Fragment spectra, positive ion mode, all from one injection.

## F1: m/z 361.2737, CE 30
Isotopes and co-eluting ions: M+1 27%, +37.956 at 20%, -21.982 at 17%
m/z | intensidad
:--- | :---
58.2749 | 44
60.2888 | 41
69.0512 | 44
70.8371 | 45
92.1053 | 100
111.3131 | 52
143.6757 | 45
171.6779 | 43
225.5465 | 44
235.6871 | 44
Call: Composition C23H37O3+; not identified further. A better scan would help confirm this. Much of the strong signal is not assigned to this ion. tR 1.3 min.

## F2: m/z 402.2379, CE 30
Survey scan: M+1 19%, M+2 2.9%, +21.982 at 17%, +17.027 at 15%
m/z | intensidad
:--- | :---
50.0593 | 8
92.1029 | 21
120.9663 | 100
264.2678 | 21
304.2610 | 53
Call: Composition C18H38NNaO5P+; not identified further. Much of the strong signal is not assigned to this ion. tR 1.4 min.

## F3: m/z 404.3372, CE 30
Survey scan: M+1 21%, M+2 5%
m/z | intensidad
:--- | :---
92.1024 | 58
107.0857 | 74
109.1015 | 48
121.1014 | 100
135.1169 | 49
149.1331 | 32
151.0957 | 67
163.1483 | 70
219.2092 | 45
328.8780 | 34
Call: Ion C22H46NO5+, likely [M+NH4]+ of C22H42O5; structure open. tR 1.3 min.
Fragment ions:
- 107.0857: C8H11+
- 109.1015: C8H13+
- 121.1014: C9H13+
- 135.1169: C10H15+
- 149.1331: C11H17+
- 163.1483: C12H19+

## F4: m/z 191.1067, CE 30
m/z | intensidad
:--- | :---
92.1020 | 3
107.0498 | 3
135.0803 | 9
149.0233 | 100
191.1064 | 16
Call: Composition C12H15O2+; not identified further. Another ion of the same compound would help confirm this. Much of the strong signal is not assigned to this ion. The spectrum may be mixed. tR 1.3 min.

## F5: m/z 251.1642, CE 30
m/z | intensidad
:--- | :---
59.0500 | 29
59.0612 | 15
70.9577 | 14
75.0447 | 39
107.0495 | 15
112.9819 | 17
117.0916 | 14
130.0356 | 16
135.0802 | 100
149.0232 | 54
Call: Ion formula probably C15H23O3+. The spectrum may be mixed. tR 1.4 min.
Fragment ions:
- 59.0500: C3H7O+
- 75.0447: C3H7O2+
- 107.0495: C7H7O+
- 117.0916: C6H13O2+
- 135.0802: C9H11O+

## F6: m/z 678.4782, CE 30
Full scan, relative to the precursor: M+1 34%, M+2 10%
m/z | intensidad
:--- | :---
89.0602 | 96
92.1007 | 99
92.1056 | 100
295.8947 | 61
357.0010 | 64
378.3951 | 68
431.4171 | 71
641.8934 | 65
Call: Ion formula probably C35H68NO11+. A better scan would help confirm this. Much of the strong signal is not assigned to this ion. tR 1.5 min.

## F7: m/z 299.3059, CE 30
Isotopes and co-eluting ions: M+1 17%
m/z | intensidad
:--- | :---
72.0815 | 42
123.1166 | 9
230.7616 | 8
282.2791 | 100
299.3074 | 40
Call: Likely N-(4-aminobutyl)tetradecanamide, CCCCCCCCCCCCCC(=O)NCCCCN or a close isomer (C18H38N2O, [M+H]+). tR 1.3 min.
Candidates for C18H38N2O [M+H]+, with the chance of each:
- 0.28 N-(4-aminobutyl)tetradecanamide, CCCCCCCCCCCCCC(=O)NCCCCN
- 0.72 not listed
Fragment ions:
- 72.0815: C4H10N+
- 123.1166: C9H15+
- 282.2791: C18H36NO+ (NH3 lost)
- 299.3074: C18H39N2O+ (precursor)

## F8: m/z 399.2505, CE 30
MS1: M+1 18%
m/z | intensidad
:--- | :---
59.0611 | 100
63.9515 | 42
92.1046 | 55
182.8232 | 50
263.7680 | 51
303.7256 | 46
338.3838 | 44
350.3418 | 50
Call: Composition C18H40O7P+; not identified further. A better scan would help confirm this. Much of the strong signal is not assigned to this ion. tR 1.4 min.

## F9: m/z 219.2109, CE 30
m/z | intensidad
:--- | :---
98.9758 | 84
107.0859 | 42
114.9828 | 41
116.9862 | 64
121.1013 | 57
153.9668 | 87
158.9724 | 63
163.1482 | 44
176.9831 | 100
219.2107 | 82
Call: Ion formula probably C16H27+. Much of the strong signal is not assigned to this ion. The spectrum may be mixed. tR 1.3 min.

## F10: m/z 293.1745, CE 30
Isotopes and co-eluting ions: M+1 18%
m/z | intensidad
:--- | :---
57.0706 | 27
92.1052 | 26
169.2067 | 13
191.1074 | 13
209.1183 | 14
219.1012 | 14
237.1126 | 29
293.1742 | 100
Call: Ion formula probably C17H25O4+. tR 1.5 min.
Fragment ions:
- 57.0706: C4H9+
- 191.1074: C12H15O2+
- 209.1183: C12H17O3+ (C5H8O lost)
- 237.1126: C13H17O4+ (C4H8 lost)
- 293.1742: C17H25O4+ (precursor)

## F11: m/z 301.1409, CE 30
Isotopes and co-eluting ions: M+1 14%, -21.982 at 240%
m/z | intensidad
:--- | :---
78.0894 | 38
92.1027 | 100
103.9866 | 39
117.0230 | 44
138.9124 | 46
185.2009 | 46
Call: Composition C16H22NaO4+; not identified further. Another ion of the same compound would help confirm this. Much of the strong signal is not assigned to this ion. tR 1.5 min.

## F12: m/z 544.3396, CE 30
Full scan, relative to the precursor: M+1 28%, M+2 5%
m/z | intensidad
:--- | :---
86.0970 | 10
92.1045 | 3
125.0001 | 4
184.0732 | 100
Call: A weak lead: LPC 20:4, C28H50NO7P, [M+H]+. tR 1.5 min.
Fragment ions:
- 86.0970: C5H12N+
- 184.0732: C5H15NO4P+

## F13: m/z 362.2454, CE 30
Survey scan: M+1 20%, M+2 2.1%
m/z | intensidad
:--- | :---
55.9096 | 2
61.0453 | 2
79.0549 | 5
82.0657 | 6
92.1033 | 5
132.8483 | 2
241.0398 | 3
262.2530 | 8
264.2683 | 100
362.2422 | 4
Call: Likely the lipid SPBP 18:1;O2 (C18H38NO5P, [M+H-H2O]+). tR 1.4 min.
Fragment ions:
- 79.0549: C6H7+
- 82.0657: C5H8N+
- 262.2530: C18H32N+ (H5O4P lost)
- 264.2683: C18H34N+ (H3PO4 lost)

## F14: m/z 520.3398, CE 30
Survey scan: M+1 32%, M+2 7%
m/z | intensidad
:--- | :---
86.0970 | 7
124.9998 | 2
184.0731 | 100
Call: Likely the lipid LPC 18:2 (C26H50NO7P, [M+H]+). tR 1.5 min.
Fragment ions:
- 86.0970: C5H12N+
- 184.0731: C5H15NO4P+

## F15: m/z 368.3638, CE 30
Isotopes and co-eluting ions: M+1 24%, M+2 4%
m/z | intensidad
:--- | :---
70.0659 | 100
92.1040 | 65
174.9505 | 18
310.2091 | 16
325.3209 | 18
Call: Ion formula probably C22H46N3O+. Another ion of the same compound would help confirm this. tR 1.4 min.

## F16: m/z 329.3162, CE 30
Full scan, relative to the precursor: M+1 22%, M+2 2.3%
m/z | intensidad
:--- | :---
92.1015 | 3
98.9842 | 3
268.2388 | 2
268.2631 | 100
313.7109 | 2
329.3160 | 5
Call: Ion formula probably C19H41N2O2+. tR 1.4 min.

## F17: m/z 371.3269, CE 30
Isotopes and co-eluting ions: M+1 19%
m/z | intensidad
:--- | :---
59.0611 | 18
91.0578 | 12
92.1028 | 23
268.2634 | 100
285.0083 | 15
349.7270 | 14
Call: Ion formula probably C21H43N2O3+. tR 1.3 min.
Fragment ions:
- 59.0611: C2H7N2+
- 268.2634: C17H34NO+

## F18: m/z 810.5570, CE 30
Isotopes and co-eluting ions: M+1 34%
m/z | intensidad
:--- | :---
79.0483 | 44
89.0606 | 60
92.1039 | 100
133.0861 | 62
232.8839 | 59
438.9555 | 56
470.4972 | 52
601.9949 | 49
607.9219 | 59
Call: Composition C41H80NO14+; not identified further. A better scan would help confirm this. Much of the strong signal is not assigned to this ion. tR 1.4 min.

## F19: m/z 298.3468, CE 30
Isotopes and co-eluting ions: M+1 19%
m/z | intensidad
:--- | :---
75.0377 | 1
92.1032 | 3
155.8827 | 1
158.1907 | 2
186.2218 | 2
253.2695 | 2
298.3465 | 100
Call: Ion formula probably C20H44N+. tR 1.4 min.

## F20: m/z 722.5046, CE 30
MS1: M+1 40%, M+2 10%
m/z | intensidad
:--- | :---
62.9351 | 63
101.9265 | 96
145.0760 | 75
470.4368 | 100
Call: Composition C37H72NO12+; not identified further. A better scan would help confirm this. Much of the strong signal is not assigned to this ion. tR 1.5 min.

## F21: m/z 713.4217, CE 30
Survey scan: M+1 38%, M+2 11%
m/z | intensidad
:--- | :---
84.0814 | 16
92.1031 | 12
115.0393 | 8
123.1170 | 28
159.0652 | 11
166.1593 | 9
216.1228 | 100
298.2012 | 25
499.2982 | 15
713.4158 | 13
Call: Ion formula probably C36H61N2O12+. tR 1.4 min.
Fragment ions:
- 84.0814: C5H10N+
- 115.0393: C5H7O3+
- 123.1170: C9H15+
- 159.0652: C7H11O4+
- 166.1593: C11H20N+
- 216.1228: C10H18NO4+
- 298.2012: C16H28NO4+
- 713.4158: C36H61N2O12+ (precursor)

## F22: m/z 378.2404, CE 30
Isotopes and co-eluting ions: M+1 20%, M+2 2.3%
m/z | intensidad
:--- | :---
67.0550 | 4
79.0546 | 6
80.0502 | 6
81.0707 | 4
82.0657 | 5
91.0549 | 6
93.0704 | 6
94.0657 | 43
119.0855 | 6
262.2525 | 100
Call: Composition C18H37NO5P+; not identified further. tR 1.3 min.

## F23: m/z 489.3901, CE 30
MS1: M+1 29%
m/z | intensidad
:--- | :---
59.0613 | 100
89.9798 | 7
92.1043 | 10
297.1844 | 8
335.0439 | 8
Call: Ion formula probably C26H53N2O6+. Another ion of the same compound would help confirm this. tR 1.3 min.
Fragment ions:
- 59.0613: C2H7N2+

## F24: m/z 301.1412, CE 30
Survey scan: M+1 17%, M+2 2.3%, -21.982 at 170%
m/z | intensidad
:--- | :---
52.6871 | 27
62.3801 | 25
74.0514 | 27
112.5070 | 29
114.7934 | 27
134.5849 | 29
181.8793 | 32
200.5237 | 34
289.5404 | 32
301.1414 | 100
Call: Composition C16H22NaO4+; not identified further. Another ion of the same compound would help confirm this. Much of the strong signal is not assigned to this ion. tR 1.3 min.

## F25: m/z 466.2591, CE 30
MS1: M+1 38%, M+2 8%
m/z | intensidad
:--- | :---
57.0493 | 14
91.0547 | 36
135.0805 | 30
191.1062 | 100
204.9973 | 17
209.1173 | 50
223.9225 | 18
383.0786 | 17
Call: Ion formula probably C28H36NO5+. A better scan would help confirm this. tR 1.4 min.

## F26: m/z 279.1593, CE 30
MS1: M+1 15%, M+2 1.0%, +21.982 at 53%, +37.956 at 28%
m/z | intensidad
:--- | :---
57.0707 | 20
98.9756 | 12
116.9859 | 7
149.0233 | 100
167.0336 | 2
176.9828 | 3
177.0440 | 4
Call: Tentatively MEHP, CCCCC(CC)COC(=O)c1ccccc1C(=O)O (C16H22O4, [M+H]+). tR 1.3 min.
Candidates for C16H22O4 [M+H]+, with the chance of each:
- 0.55 MEHP, CCCCC(CC)COC(=O)c1ccccc1C(=O)O
- 0.08 Dibutyl phthalate, CCCCOC(=O)c1ccccc1C(=O)OCCCC
- 0.06 Octyl hydrogen phthalate, CCCCCCCCOC(=O)c1ccccc1C(=O)O
- 0.04 Diisobutyl phthalate, CC(C)COC(=O)c1ccccc1C(=O)OCC(C)C
- 0.27 not listed
Fragment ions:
- 57.0707: C4H9+
- 149.0233: C8H5O3+

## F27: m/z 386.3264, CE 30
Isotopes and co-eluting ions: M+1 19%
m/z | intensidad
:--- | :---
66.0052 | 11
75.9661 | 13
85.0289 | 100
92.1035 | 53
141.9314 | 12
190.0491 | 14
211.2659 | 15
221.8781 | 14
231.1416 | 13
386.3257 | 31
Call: Ion formula probably C22H44NO4+. tR 1.4 min.

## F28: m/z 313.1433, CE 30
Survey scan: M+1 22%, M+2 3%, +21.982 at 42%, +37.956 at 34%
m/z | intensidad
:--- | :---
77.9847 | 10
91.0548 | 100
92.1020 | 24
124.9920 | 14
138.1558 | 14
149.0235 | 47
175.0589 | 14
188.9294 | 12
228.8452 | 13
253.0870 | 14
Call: [M+H]+ of C19H20O4; a weak lead is Benzyl butyl phthalate, CCCCOC(=O)c1ccccc1C(=O)OCc1ccccc1 or something close to it. A better scan would help confirm this. tR 1.5 min.
Candidates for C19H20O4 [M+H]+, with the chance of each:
- 0.42 Benzyl butyl phthalate, CCCCOC(=O)c1ccccc1C(=O)OCc1ccccc1
- 0.58 not listed
Fragment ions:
- 91.0548: C7H7+
- 149.0235: C8H5O3+
- 253.0870: C16H13O3+ (C3H8O lost)

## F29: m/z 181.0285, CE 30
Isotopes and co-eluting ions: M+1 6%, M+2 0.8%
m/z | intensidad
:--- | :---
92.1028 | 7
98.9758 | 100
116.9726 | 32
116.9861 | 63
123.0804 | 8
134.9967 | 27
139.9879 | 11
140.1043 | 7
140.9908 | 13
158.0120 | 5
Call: Likely inorganic or metal-containing ion. tR 1.3 min.

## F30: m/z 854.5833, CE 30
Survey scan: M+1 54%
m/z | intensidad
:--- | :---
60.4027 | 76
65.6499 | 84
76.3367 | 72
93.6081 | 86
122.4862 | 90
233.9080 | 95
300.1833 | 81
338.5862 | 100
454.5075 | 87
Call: Ion formula probably C43H84NO15+. A better scan would help confirm this. Much of the strong signal is not assigned to this ion. tR 1.4 min.

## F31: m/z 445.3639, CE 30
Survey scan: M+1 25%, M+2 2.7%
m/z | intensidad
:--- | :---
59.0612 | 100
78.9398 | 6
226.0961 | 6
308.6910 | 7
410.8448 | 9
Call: Ion formula probably C24H49N2O5+. Another ion of the same compound would help confirm this. tR 1.3 min.
Fragment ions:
- 59.0612: C2H7N2+

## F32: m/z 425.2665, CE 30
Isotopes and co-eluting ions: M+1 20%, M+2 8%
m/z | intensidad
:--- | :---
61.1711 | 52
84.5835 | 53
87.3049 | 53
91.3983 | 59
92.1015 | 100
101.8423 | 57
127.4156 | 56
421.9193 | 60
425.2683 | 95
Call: Composition C22H42KO5+; not identified further. Another ion of the same compound would help confirm this. Much of the strong signal is not assigned to this ion. tR 1.3 min.

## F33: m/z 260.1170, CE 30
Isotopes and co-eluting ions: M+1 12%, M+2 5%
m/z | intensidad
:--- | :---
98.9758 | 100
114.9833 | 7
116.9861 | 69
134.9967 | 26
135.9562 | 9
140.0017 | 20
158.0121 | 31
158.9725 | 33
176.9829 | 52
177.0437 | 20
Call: Probably not a sample metabolite as such: calcium adduct ion, CaC10H22NO4+. tR 1.4 min.

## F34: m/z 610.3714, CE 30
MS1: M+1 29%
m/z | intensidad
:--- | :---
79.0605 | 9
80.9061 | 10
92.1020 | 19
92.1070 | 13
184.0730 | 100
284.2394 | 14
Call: A weak lead: PC 21:1;O2, C29H56NO10P, [M+H]+. tR 1.4 min.
Fragment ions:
- 184.0730: C5H15NO4P+
- 284.2394: C20H30N+

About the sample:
Source: Homo sapiens
Instrument: Thermo Q Exactive Orbitrap
Study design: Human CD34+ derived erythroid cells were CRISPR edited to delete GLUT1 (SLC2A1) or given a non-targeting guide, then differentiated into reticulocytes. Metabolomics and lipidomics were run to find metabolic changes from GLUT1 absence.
Material: cultured CD34+-derived reticulocytes
Method: lipidomics, positive mode
Extract: MeOH:MeCN:H2O (5:3:2)
Dataset: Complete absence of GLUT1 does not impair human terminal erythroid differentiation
